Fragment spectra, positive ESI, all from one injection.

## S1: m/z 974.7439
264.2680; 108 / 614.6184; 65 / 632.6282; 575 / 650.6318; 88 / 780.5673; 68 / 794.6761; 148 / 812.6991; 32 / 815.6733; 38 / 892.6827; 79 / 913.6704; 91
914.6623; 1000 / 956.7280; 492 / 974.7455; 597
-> Ion C54H104NO13+, likely [M+H]+ of C54H103NO13; structure open. Likely class: Sphingolipids. This scan alone may not settle the call. (p = 0.93). tR 8.2 min.
Peak assignments: 264.2680: C18H34N+; 892.6827: C52H94NO10+ (C2H10O3 lost); 914.6623: C51H94O13+•; 974.7455: C54H104NO13+ precursor

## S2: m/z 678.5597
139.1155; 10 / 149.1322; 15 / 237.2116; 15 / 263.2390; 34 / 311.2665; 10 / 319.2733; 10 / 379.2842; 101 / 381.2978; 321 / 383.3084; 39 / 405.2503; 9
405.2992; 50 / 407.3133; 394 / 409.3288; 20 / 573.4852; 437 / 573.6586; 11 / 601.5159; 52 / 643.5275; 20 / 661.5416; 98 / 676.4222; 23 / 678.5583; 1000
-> Ranked ion formulas (unconfirmed): C41H76NO6+ 0.26. tR 8.2 min.

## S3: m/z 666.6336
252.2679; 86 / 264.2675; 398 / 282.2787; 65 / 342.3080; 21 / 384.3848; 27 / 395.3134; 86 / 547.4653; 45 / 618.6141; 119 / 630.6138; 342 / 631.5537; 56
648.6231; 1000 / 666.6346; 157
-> Composition C42H84NO4+; not identified further. This scan alone may not settle the call. tR 8.3 min.

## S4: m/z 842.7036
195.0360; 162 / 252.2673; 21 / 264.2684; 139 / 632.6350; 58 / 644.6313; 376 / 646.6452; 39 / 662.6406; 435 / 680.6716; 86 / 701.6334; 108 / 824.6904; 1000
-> Composition C49H96NO9+; not identified further. Likely class: Sphingolipids. (p = 1.00). tR 8.5 min.
Peak assignments: 264.2684: C18H34N+; 632.6350: C42H82NO2+; 644.6313: C43H82NO2+; 662.6406: C43H84NO3+; 680.6716: C47H86NO+

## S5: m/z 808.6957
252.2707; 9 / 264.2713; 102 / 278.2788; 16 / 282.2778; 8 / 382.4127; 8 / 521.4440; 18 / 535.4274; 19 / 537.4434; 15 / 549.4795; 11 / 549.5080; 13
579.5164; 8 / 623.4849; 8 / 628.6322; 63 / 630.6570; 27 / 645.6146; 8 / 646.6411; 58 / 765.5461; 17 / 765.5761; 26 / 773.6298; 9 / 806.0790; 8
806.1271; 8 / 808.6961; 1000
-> Best ion formula, uncertain: C49H94NO7+. This scan alone may not settle the call. tR 8.7 min.

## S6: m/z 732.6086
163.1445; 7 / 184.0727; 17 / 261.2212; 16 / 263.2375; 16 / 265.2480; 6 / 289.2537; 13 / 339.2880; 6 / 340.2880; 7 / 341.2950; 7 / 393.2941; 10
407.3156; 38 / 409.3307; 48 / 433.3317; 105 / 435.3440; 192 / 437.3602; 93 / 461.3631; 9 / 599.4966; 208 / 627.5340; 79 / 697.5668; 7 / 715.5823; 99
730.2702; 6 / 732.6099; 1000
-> Best ion formula, uncertain: C45H82NO6+. Likely class: Glycerolipids. (p = 0.81). tR 8.8 min.
Peak assignments: 261.2212: C18H29O+; 263.2375: C18H31O+; 289.2537: C20H33O+; 407.3156: C25H43O4+; 409.3307: C25H45O4+; 433.3317: C27H45O4+; 435.3440: C27H47O4+; 437.3602: C27H49O4+; 461.3631: C29H49O4+; 627.5340: C41H71O4+; 715.5823: C45H79O6+ (NH3 lost); 732.6099: C45H82NO6+ precursor

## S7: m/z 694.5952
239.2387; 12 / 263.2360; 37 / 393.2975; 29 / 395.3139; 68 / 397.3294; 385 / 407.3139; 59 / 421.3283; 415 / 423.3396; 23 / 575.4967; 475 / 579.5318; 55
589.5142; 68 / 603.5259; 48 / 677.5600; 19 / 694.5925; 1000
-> Composition C42H80NO6+; not identified further. Likely class: Glycerolipids. (p = 0.97). tR 8.8 min.
Peak assignments: 263.2360: C18H31O+; 393.2975: C24H41O4+; 395.3139: C24H43O4+; 397.3294: C24H45O4+; 407.3139: C25H43O4+; 421.3283: C26H45O4+; 579.5318: C37H71O4+; 694.5925: C42H80NO6+ precursor

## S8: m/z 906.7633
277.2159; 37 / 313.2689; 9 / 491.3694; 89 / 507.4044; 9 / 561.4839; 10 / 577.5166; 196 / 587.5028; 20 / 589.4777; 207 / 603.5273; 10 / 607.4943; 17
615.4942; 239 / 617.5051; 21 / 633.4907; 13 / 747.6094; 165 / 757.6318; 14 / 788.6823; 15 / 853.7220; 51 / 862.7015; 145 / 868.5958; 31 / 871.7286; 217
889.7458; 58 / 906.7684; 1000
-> Composition C55H104NO8+; not identified further. tR 8.8 min.

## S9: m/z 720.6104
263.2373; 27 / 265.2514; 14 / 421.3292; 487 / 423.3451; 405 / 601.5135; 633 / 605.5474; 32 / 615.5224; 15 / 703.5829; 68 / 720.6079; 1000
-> Composition C44H82NO6+; not identified further. Likely class: Glycerolipids. (p = 0.99). tR 8.9 min.
Peak assignments: 263.2373: C18H31O+; 421.3292: C26H45O4+; 423.3451: C26H47O4+; 605.5474: C39H73O4+; 703.5829: C44H79O6+ (NH3 lost); 720.6079: C44H82NO6+ precursor

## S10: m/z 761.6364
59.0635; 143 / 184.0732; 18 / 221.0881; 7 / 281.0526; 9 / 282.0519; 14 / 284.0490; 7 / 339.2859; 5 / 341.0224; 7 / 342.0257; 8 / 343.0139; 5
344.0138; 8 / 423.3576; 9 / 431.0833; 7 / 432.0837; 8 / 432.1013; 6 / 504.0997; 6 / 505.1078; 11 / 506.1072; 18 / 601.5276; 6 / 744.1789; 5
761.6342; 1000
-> Composition C46H85N2O6+; not identified further. This ion alone may not settle the call. tR 8.9 min.

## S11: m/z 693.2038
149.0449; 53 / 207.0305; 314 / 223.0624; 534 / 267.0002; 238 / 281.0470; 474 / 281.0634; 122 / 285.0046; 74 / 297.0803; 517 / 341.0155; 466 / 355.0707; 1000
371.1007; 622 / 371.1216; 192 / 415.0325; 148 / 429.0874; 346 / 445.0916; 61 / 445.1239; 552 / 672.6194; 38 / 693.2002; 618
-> Reads as siloxane background ion. (p = 0.95). tR 9.0 min.

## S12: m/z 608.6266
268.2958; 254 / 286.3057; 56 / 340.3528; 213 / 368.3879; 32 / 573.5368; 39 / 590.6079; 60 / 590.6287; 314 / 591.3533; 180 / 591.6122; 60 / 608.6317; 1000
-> Best ion formula, uncertain: C40H82NO2+. This scan alone may not settle the call. tR 9.0 min.

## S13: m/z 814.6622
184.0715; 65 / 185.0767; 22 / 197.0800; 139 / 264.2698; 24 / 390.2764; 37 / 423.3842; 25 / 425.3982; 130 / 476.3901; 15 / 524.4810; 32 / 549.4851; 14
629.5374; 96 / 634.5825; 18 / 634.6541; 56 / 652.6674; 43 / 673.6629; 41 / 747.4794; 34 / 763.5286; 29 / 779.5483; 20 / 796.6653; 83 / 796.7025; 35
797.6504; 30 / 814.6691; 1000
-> Unknown. tR 9.1 min.

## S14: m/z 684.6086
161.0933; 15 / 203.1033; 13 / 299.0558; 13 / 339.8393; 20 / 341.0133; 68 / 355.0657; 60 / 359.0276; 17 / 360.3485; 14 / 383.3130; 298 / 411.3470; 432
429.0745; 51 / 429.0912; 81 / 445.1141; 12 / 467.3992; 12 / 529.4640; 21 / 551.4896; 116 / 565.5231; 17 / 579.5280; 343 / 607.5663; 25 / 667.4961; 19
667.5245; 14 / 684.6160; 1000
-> Composition C41H82NO6+; not identified further. Likely class: Glycerolipids. This scan alone may not settle the call. (p = 0.96). tR 9.3 min.
Peak assignments: 383.3130: C23H43O4+; 411.3470: C25H47O4+; 607.5663: C39H75O4+ (C2H7NO2 lost); 684.6160: C41H82NO6+ precursor

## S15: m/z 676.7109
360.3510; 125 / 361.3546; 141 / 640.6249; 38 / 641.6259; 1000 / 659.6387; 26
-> Reads as inorganic or metal-containing ion. (p = 0.80). tR 9.3 min.

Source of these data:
Method: positive ion mode
Run type: pooled QC
Project: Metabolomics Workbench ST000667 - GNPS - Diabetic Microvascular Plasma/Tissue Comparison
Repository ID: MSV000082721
